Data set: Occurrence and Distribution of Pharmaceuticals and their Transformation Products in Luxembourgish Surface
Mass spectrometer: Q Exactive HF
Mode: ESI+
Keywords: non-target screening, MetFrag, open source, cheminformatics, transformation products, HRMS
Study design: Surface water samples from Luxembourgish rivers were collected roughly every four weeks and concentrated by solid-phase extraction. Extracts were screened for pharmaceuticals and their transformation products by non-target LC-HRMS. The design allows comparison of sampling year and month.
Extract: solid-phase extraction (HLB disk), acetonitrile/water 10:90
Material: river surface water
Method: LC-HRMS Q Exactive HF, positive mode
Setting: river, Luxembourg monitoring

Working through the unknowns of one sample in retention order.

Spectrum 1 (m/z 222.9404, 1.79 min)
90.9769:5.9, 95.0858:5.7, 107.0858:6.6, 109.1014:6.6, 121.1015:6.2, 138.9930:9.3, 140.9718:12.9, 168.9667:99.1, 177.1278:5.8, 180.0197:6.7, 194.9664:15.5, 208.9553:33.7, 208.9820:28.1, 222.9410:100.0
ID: No annotation.

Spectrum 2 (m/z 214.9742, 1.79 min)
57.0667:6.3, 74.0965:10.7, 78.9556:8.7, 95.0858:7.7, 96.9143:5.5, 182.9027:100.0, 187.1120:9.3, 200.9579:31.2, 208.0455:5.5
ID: No annotation.

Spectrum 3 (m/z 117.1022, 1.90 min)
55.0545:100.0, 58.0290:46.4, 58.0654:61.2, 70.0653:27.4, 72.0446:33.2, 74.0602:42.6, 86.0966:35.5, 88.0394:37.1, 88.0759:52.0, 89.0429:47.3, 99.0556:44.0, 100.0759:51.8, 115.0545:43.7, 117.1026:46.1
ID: Ion C5H13N2O+, likely [M+H]+ of C5H12N2O; structure open. (p = 0.82).
Peak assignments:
117.1026 precursor
100.0759 C5H10NO+ (NH3 lost)
88.0759 C4H10NO+ (CH3N lost)
74.0602 C3H8NO+ (C2H5N lost)
72.0446 C3H6NO+ (C2H7N lost)
70.0653 C4H8N+ (CH5NO lost)
58.0654 C3H8N+ (C2H5NO lost)
58.0290 C2H4NO+ (C3H9N lost)
55.0545 C4H7+ (CH6N2O lost)

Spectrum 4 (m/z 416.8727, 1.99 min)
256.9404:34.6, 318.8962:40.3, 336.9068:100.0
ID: Likely inorganic or metal-containing ion. (p = 0.80)

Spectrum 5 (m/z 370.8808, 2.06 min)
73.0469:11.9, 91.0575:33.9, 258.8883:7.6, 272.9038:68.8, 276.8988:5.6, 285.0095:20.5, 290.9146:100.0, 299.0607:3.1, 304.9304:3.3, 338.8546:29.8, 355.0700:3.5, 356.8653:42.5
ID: Likely inorganic or metal-containing ion. (p = 0.65)

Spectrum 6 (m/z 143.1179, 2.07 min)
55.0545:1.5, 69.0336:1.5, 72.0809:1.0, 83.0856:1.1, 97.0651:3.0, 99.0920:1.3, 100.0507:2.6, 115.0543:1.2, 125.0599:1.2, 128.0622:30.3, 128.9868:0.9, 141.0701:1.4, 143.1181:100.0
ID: Tentative composition C7H15N2O+. This ion alone may not settle the call.

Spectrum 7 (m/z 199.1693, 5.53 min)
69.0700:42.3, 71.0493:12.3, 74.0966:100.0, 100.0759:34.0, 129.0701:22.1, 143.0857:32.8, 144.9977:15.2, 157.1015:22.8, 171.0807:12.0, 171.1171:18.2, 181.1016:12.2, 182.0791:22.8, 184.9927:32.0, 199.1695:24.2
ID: Tentative composition C12H23O2+. Much of the strong signal is not assigned to this ion.

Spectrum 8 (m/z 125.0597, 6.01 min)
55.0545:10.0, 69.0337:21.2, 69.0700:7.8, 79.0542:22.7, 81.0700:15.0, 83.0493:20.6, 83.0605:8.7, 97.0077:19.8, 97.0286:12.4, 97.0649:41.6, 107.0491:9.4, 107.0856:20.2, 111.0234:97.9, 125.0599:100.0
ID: Ion formula C7H9O2+; adduct and structure open. (p = 1.00).
Peak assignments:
125.0599 precursor
107.0491 C7H7O+ (H2O lost)
97.0649 C6H9O+ (CO lost)
97.0286 C5H5O2+ (C2H4 lost)
83.0493 C5H7O+ (C2H2O lost)
81.0700 C6H9+ (CO2 lost)
79.0542 C6H7+ (CH2O2 lost)
69.0700 C5H9+ (C2O2 lost)
69.0337 C4H5O+ (C3H4O lost)
55.0545 C4H7+ (C3H2O2 lost)
